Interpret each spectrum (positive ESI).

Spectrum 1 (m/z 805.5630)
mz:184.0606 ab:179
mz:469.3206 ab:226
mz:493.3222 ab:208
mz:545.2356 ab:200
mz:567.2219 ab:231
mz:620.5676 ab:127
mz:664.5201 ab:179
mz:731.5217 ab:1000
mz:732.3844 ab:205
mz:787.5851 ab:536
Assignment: Tentatively the lipid PS 36:2 (C42H78NO10P, [M+NH4]+). Elutes at 39.7 min.

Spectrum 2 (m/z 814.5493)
mz:184.0546 ab:55
mz:198.9042 ab:62
mz:437.1962 ab:76
mz:597.4489 ab:1000
mz:629.4310 ab:53
mz:643.6450 ab:56
mz:673.5935 ab:59 [C40H81O7+]
mz:755.6071 ab:190
mz:796.4456 ab:242
mz:797.3872 ab:98
Assignment: Tentatively the lipid PS 36:0 (C42H82NO10P, [M+Na]+). Elutes at 39.9 min.

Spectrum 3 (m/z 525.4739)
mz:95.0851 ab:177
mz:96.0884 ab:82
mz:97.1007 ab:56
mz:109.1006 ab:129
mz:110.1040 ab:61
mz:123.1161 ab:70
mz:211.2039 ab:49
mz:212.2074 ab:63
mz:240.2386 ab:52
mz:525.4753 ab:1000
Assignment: Low-mass fragments fit 123.1161 C9H15+, 109.1006 C8H13+, 97.1007 C7H13+, 95.0851 C7H11+. No confident formula. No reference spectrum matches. Elutes at 40.0 min.

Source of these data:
Species: Mus musculus
Sample metadata: method: LC-MS/MS lipidomics, HSS T3 column, Velos Orbitrap, positive mode; material: lung; strain: C57BL/6J
Study: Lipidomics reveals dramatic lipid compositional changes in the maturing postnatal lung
Keywords: lipidomics, metabolomics, lung, development, proteomics
Repository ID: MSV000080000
